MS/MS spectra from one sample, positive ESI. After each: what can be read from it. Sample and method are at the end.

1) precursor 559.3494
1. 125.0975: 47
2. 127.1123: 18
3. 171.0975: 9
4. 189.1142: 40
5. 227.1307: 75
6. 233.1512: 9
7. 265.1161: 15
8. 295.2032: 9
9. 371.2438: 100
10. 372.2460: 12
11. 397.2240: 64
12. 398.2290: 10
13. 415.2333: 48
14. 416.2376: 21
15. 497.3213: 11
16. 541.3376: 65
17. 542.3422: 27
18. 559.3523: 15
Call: Tentative composition C29H51O10+. A better scan would help confirm this. Elutes at 6.2 min.

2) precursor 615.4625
1. 141.0562: 4
2. 242.9276: 4
3. 270.9383: 6
4. 317.2101: 14 (C20H29O3+)
5. 317.2403: 5
6. 319.1660: 5
7. 319.2246: 100 (C18H32NaO3+)
8. 320.2286: 21
9. 320.2530: 16
10. 321.2603: 6
11. 337.2385: 6
12. 365.2404: 12
13. 425.3043: 5
14. 596.4075: 6
15. 612.3499: 6
16. 613.3642: 11
17. 613.4141: 13
18. 615.4579: 5 (precursor)
Call: Tentative composition C36H64NaO6+. A better scan would help confirm this. Confidence 0.80. Elutes at 6.2 min.

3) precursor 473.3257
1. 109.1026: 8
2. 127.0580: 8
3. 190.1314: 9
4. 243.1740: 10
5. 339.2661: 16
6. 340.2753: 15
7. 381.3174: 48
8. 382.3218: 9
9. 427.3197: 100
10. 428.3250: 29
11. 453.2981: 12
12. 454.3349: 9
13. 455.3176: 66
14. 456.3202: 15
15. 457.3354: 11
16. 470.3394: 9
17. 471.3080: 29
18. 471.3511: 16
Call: Ion C29H45O5+, likely [M+H]+ of C29H44O5; structure open. Elutes at 6.2 min.

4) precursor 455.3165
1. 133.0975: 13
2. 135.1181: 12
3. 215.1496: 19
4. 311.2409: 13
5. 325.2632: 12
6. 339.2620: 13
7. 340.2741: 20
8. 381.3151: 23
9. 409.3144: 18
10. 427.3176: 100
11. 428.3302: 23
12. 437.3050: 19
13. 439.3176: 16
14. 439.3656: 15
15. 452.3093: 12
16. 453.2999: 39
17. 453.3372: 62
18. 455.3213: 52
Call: Losses from the precursor: H2O to 437.3050, C2H2O3 to 381.3151. Elutes at 6.2 min.

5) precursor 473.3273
1. 131.0789: 8
2. 187.1113: 16 (C13H15O+)
3. 340.2834: 17
4. 341.2828: 15 (C24H37O+)
5. 381.3141: 30 (C27H41O+ (C2H4O4 lost))
6. 382.3177: 27
7. 409.3142: 7
8. 410.3206: 7
9. 427.3215: 100 (C28H43O3+ (CH2O2 lost))
10. 428.3247: 47
11. 429.3250: 10
12. 453.3048: 8
13. 455.3157: 81 (C29H43O4+ (H2O lost))
14. 456.3199: 14
15. 457.3233: 7
16. 458.3131: 7
17. 471.3095: 24
18. 471.3363: 17
Call: Tentative composition C29H45O5+. Confidence 0.62. Elutes at 6.2 min.

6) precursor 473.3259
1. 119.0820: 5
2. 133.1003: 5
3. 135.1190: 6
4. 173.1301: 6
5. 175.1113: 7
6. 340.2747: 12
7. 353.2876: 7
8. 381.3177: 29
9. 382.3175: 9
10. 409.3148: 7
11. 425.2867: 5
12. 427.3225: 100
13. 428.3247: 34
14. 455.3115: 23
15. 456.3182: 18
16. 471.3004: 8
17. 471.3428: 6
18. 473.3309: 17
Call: Ion formula C29H45O5+; adduct and structure open. Elutes at 6.2 min.

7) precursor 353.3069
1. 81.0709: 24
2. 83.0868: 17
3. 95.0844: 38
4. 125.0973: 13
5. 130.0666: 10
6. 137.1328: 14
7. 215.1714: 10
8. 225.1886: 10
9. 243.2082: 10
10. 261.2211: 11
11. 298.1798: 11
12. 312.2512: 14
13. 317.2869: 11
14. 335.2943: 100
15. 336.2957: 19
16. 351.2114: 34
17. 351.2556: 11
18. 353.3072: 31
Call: Tentative composition C22H41O3+. A better scan would help confirm this. Elutes at 6.2 min.

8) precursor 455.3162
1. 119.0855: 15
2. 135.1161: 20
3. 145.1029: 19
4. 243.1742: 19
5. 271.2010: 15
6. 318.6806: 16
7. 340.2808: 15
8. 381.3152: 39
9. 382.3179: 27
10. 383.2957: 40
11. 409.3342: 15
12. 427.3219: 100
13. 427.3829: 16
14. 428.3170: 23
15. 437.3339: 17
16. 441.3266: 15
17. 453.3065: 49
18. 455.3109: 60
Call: Losses from the precursor: CO to 427.3219, C2H2O3 to 381.3152. Fragments with one fitting formula: 135.1161 C10H15+, 119.0855 C9H11+. Elutes at 6.3 min.

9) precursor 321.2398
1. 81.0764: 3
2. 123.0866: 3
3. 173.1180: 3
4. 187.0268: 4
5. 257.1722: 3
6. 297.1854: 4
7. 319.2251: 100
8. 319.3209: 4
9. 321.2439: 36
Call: Ion formula C18H34NaO3+; adduct and structure open. Another ion of the same compound would help confirm this. Elutes at 6.3 min.

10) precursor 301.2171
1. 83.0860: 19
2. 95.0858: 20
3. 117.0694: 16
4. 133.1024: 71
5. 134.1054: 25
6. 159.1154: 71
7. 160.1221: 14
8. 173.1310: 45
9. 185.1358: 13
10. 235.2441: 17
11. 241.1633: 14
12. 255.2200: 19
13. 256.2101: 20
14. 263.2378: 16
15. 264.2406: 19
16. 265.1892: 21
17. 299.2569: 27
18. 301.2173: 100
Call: Tentative composition C20H29O2+. Elutes at 6.3 min.

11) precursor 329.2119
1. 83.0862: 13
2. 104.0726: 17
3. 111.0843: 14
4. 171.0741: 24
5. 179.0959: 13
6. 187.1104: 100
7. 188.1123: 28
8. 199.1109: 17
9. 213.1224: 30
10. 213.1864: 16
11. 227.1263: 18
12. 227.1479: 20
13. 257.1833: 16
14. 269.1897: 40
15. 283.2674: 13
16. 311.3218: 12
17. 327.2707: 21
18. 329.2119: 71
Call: Ion C21H29O3+, likely [M+H]+ of C21H28O3; structure open. Elutes at 6.3 min.

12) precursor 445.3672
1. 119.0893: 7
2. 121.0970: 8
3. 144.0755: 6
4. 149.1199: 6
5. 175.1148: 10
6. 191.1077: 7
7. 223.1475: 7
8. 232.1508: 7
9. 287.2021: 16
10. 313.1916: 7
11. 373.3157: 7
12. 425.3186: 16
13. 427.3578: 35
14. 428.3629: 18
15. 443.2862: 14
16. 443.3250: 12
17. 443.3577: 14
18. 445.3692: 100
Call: Ion formula C29H49O3+; adduct and structure open. Elutes at 6.3 min.

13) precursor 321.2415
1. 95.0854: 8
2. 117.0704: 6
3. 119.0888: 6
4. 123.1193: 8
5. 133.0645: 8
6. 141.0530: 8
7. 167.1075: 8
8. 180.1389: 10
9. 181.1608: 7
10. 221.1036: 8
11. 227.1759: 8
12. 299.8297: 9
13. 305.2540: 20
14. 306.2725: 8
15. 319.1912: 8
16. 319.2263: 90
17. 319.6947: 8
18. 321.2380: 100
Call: Tentative composition C18H34NaO3+. Another ion of the same compound would help confirm this. Elutes at 6.3 min.

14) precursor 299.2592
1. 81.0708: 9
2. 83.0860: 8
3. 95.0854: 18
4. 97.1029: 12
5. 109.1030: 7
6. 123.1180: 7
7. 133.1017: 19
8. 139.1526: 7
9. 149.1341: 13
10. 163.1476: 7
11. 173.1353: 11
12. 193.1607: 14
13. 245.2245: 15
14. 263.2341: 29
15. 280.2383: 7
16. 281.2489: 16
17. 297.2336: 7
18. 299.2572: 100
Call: Tentative composition C18H35O3+. Elutes at 6.3 min.

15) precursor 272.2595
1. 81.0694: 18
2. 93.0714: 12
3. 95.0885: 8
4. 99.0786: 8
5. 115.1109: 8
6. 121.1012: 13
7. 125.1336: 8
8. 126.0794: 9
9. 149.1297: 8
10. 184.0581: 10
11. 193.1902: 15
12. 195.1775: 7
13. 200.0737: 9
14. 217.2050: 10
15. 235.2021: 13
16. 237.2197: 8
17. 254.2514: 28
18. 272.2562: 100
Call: No confident match or formula. Elutes at 6.3 min.
